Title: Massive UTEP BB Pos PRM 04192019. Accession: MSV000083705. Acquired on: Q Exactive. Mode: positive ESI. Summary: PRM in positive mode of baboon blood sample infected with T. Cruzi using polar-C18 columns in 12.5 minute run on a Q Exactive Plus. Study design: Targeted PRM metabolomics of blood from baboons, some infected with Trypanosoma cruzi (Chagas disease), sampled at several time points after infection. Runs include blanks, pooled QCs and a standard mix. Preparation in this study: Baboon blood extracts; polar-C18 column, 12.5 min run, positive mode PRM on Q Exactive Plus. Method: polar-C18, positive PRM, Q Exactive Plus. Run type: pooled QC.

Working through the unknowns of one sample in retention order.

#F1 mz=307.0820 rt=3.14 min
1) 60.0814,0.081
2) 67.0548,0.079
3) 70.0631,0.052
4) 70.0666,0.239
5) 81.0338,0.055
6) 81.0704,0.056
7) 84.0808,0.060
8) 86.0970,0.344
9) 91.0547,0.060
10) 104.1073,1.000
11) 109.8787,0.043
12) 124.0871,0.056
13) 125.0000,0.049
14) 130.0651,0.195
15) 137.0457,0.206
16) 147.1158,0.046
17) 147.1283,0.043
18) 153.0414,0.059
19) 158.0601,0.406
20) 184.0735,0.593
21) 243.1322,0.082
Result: Fragments with one fitting formula: 104.1073 C5H14NO+, 91.0547 C7H7+, 86.0970 C5H12N+, 84.0808 C5H10N+, 81.0704 C6H9+, 70.0666 C4H8N+, 67.0548 C5H7+, 60.0814 C3H10N+. Often a marker: 104.1073 (choline), 70.0666 (proline immonium); isomers are possible.

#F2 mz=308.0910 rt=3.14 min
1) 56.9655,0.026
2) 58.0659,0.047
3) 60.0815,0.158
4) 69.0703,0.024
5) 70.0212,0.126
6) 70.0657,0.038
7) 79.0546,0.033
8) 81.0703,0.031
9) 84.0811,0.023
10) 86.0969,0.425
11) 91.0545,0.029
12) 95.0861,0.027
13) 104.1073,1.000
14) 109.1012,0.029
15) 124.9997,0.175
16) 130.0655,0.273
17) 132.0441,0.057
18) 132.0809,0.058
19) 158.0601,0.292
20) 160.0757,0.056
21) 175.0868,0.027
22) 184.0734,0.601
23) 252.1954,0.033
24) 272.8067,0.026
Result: Fragments with one fitting formula: 132.0809 C9H10N+, 130.0655 C9H8N+, 104.1073 C5H14NO+, 86.0969 C5H12N+, 60.0815 C3H10N+. Often a marker: 130.0655 (indole methylene), 104.1073 (choline); isomers are possible. Ranked ion formulas (unconfirmed): C10H18N3O6S+ (score 0.13, explains 90%).

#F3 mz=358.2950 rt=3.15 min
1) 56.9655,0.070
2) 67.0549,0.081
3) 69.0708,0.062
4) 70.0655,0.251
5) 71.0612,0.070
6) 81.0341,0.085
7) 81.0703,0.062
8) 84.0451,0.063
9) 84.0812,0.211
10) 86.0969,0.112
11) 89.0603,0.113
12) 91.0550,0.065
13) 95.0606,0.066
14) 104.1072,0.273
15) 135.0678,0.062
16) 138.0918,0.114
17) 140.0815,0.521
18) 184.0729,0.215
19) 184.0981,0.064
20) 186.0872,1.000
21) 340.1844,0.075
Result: Tentative composition C20H40NO4+.

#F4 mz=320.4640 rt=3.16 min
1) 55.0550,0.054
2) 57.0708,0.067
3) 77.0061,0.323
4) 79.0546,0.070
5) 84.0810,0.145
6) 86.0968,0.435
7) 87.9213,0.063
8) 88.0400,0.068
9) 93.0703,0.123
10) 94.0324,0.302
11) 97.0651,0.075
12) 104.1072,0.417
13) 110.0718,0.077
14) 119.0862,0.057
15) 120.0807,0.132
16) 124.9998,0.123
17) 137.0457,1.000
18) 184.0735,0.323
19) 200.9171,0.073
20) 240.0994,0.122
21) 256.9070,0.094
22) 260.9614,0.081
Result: Fragments with one fitting formula: 119.0862 C9H11+, 104.1072 C5H14NO+, 93.0703 C7H9+, 88.0400 C3H6NO2+, 86.0968 C5H12N+, 84.0810 C5H10N+, 79.0546 C6H7+, 57.0708 C4H9+, 55.0550 C4H7+. Often a marker: 104.1072 (choline); isomers are possible.

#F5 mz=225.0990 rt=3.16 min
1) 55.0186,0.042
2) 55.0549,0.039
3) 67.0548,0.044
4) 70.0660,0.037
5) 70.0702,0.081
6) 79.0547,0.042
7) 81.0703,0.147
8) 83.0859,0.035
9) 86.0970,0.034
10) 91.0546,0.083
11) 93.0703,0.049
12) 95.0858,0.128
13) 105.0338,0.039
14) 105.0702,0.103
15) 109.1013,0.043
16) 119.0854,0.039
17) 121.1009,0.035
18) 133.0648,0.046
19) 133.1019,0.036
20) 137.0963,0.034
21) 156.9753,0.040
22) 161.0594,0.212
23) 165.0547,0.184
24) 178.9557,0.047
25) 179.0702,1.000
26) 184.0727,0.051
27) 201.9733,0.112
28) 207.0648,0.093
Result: Reads as calcium adduct ion (CaC5H19N3O4+). Confidence 0.58.

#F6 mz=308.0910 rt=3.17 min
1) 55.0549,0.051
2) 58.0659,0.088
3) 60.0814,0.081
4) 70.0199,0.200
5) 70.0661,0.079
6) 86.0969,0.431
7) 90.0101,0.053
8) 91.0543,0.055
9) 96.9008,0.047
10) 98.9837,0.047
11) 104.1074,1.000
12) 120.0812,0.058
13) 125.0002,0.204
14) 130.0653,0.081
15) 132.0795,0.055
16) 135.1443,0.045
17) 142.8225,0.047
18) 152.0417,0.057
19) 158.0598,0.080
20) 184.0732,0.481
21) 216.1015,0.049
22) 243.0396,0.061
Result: Fragments with one fitting formula: 130.0653 C9H8N+, 120.0812 C8H10N+, 104.1074 C5H14NO+, 91.0543 C7H7+, 86.0969 C5H12N+, 70.0661 C4H8N+, 60.0814 C3H10N+, 58.0659 C3H8N+, 55.0549 C4H7+. Often a marker: 104.1074 (choline); isomers are possible.

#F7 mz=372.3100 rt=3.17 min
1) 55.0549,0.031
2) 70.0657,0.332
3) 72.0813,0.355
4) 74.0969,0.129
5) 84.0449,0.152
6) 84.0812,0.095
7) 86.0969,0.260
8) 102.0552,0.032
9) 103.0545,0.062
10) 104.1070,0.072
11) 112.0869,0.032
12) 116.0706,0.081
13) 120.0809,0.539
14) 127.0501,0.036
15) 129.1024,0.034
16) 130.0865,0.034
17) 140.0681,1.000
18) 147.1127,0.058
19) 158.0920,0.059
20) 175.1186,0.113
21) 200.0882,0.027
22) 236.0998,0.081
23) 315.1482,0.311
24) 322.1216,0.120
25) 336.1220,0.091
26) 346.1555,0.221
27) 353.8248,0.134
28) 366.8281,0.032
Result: Tentative composition C21H42NO4+. A better scan would help confirm this.

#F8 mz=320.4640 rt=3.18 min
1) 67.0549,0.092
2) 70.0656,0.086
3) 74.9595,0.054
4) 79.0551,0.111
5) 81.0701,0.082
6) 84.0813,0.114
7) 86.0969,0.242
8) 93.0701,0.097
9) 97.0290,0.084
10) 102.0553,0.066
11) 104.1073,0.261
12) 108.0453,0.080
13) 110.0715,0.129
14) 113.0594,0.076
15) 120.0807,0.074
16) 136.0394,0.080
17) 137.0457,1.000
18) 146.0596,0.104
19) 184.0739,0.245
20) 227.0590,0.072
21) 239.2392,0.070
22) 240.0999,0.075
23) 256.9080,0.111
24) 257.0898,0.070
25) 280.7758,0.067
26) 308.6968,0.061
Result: Fragments with one fitting formula: 104.1073 C5H14NO+, 102.0553 C4H8NO2+, 93.0701 C7H9+, 86.0969 C5H12N+, 84.0813 C5H10N+, 81.0701 C6H9+, 79.0551 C6H7+, 70.0656 C4H8N+, 67.0549 C5H7+. Often a marker: 104.1073 (choline); isomers are possible.

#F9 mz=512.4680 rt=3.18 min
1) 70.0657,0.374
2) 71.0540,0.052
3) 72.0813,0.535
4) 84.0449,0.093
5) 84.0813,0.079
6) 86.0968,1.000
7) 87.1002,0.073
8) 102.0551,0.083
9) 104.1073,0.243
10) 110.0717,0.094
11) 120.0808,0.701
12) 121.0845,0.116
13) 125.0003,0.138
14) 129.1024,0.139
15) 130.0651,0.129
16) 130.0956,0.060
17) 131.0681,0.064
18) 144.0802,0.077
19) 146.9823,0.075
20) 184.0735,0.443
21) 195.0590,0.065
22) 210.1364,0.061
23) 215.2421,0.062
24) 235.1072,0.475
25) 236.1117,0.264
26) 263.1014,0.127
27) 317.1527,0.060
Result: Fragments with one fitting formula: 104.1073 C5H14NO+, 102.0551 C4H8NO2+, 86.0968 C5H12N+, 84.0813 C5H10N+, 84.0449 C4H6NO+, 72.0813 C4H10N+, 70.0657 C4H8N+. Often a marker: 104.1073 (choline), 70.0657 (proline immonium); isomers are possible. Ranked ion formulas (unconfirmed): C31H62NO4+ (score 0.39, explains 66%).

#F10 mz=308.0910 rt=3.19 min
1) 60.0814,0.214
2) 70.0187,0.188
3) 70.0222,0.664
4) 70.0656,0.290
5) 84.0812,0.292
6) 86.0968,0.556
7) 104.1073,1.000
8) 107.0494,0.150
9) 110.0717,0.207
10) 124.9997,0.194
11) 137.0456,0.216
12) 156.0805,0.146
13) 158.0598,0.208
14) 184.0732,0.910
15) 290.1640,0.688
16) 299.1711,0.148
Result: Fragments with one fitting formula: 104.1073 C5H14NO+, 86.0968 C5H12N+, 84.0812 C5H10N+, 70.0656 C4H8N+, 60.0814 C3H10N+. Often a marker: 104.1073 (choline), 84.0812 (lysine or pipecolate immonium), 70.0656 (proline immonium); isomers are possible.

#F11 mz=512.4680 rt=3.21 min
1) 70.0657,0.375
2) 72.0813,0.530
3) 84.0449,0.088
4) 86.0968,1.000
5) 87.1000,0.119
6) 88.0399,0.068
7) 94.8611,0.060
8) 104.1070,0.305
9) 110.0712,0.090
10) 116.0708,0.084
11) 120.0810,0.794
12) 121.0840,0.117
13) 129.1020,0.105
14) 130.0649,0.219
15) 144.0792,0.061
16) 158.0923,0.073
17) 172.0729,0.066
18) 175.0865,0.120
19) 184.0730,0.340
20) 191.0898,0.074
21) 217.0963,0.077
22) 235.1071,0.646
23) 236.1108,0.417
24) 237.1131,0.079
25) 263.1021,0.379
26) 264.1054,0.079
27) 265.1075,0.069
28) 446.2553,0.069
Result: Fragments with one fitting formula: 120.0810 C8H10N+, 116.0708 C5H10NO2+, 104.1070 C5H14NO+, 88.0399 C3H6NO2+, 86.0968 C5H12N+, 84.0449 C4H6NO+, 72.0813 C4H10N+, 70.0657 C4H8N+. Often a marker: 120.0810 (phenylalanine immonium), 104.1070 (choline), 70.0657 (proline immonium); isomers are possible.

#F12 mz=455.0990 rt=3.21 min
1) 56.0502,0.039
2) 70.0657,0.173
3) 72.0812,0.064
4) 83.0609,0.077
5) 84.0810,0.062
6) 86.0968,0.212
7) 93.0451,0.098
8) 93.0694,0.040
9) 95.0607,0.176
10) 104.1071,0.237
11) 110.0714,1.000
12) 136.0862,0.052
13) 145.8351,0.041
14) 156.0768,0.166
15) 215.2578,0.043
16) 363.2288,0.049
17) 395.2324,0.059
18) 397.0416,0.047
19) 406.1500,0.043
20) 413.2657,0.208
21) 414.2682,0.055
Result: Fragments with one fitting formula: 104.1071 C5H14NO+, 95.0607 C5H7N2+, 86.0968 C5H12N+, 84.0810 C5H10N+, 83.0609 C4H7N2+, 72.0812 C4H10N+, 70.0657 C4H8N+. Often a marker: 104.1071 (choline), 86.0968 (leucine or isoleucine immonium), 70.0657 (proline immonium); isomers are possible.

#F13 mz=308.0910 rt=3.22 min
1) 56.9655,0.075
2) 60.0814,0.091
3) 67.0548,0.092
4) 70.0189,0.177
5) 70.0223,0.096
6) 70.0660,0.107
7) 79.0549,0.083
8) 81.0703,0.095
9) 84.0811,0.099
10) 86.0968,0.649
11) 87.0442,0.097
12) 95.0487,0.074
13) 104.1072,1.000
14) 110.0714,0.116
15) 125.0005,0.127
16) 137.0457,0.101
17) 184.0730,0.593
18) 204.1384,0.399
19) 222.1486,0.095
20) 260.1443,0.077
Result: Fragments with one fitting formula: 104.1072 C5H14NO+, 87.0442 C4H7O2+, 86.0968 C5H12N+, 84.0811 C5H10N+, 81.0703 C6H9+, 79.0549 C6H7+, 70.0660 C4H8N+, 67.0548 C5H7+, 60.0814 C3H10N+. Often a marker: 104.1072 (choline); isomers are possible.

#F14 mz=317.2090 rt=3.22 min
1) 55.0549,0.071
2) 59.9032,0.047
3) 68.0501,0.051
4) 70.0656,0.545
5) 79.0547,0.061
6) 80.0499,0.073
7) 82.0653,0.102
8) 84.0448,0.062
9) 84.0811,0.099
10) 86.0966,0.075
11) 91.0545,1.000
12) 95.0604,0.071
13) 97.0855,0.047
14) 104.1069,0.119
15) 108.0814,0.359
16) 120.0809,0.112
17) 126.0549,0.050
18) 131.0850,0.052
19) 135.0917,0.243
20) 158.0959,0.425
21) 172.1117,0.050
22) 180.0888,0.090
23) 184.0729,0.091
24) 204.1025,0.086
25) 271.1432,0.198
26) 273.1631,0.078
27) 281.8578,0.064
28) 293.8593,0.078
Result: Fragments with one fitting formula: 108.0814 C7H10N+, 104.1069 C5H14NO+, 95.0604 C5H7N2+, 91.0545 C7H7+, 86.0966 C5H12N+, 84.0811 C5H10N+, 84.0448 C4H6NO+, 82.0653 C5H8N+, 80.0499 C5H6N+, 79.0547 C6H7+, 70.0656 C4H8N+, 68.0501 C4H6N+, 55.0549 C4H7+. Often a marker: 91.0545 (benzyl or tropylium), 70.0656 (proline immonium); isomers are possible.

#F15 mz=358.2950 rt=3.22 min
1) 59.0499,1.000 (C3H7O+)
2) 67.0552,0.064 (C5H7+)
3) 68.0499,0.119 (C4H6N+)
4) 70.0657,0.251 (C4H8N+)
5) 72.0812,0.072 (C4H10N+)
6) 81.0701,0.079 (C6H9+)
7) 82.0657,0.067 (C5H8N+)
8) 84.0812,0.111 (C5H10N+)
9) 86.0966,0.251 (C5H12N+)
10) 89.0601,0.855
11) 91.0550,0.069 (C7H7+)
12) 93.0704,0.068 (C7H9+)
13) 103.0756,0.795 (C5H11O2+)
14) 104.1071,0.136 (C5H14NO+)
15) 109.1013,0.096 (C8H13+)
16) 110.0716,0.112
17) 116.0707,0.102 (C5H10NO2+)
18) 120.0804,0.064 (C8H10N+)
19) 133.0859,0.390
20) 147.1015,0.309 (C7H15O3+)
21) 177.1120,0.099
22) 184.0734,0.075
23) 206.1174,0.084
24) 234.1488,0.078
25) 295.1288,0.115
26) 297.1814,0.688
27) 298.1643,0.075
28) 341.2167,0.400
Result: Tentative composition C20H40NO4+. Confidence 0.76.

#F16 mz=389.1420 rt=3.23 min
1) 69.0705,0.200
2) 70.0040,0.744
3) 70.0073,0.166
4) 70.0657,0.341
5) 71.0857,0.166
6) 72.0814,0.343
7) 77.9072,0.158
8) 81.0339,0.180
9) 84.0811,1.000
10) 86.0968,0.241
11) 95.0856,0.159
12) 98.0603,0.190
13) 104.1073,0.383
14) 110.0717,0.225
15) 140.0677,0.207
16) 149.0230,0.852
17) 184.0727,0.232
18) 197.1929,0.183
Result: Fragments with one fitting formula: 104.1073 C5H14NO+, 95.0856 C7H11+, 86.0968 C5H12N+, 84.0811 C5H10N+, 72.0814 C4H10N+, 71.0857 C5H11+, 70.0657 C4H8N+, 69.0705 C5H9+. Often a marker: 104.1073 (choline), 84.0811 (lysine or pipecolate immonium), 70.0657 (proline immonium); isomers are possible.

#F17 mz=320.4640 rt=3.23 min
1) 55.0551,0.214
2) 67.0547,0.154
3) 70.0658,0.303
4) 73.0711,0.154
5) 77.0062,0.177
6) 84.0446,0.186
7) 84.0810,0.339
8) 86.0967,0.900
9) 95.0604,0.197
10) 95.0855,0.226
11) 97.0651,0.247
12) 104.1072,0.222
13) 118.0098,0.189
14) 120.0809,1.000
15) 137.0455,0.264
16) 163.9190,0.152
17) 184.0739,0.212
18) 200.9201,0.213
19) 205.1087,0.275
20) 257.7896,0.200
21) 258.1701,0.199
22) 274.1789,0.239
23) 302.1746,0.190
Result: Fragments with one fitting formula: 120.0809 C8H10N+, 104.1072 C5H14NO+, 95.0604 C5H7N2+, 86.0967 C5H12N+, 84.0810 C5H10N+, 84.0446 C4H6NO+, 70.0658 C4H8N+, 67.0547 C5H7+, 55.0551 C4H7+. Often a marker: 120.0809 (phenylalanine immonium), 104.1072 (choline), 84.0810 (lysine or pipecolate immonium); isomers are possible.

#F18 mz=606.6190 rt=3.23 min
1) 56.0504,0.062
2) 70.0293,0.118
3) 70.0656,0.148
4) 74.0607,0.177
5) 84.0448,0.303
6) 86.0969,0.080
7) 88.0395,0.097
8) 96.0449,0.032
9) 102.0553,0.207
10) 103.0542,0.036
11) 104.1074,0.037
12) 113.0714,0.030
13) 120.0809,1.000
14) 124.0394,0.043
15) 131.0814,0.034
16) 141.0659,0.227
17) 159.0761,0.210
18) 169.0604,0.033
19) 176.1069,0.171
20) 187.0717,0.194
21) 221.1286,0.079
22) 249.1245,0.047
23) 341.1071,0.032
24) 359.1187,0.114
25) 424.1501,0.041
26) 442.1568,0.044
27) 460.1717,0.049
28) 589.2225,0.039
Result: Fragments with one fitting formula: 120.0809 C8H10N+, 102.0553 C4H8NO2+, 88.0395 C3H6NO2+, 86.0969 C5H12N+, 84.0448 C4H6NO+, 74.0607 C3H8NO+, 70.0656 C4H8N+, 70.0293 C3H4NO+, 56.0504 C3H6N+. Often a marker: 120.0809 (phenylalanine immonium), 84.0448 (glutamate or glutamine fragment); isomers are possible. Ranked ion formulas (unconfirmed): C40H80NO2+ (score 0.31, explains 62%).

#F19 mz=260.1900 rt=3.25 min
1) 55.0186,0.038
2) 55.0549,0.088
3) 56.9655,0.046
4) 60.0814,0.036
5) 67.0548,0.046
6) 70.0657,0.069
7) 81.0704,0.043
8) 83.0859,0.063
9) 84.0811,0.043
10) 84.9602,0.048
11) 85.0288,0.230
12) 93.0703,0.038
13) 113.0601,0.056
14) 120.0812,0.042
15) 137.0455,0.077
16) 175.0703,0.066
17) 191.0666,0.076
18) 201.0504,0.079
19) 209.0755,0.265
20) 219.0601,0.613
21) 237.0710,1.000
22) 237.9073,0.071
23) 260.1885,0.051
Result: Fragments with one fitting formula: 83.0859 C6H11+, 70.0657 C4H8N+, 55.0549 C4H7+.
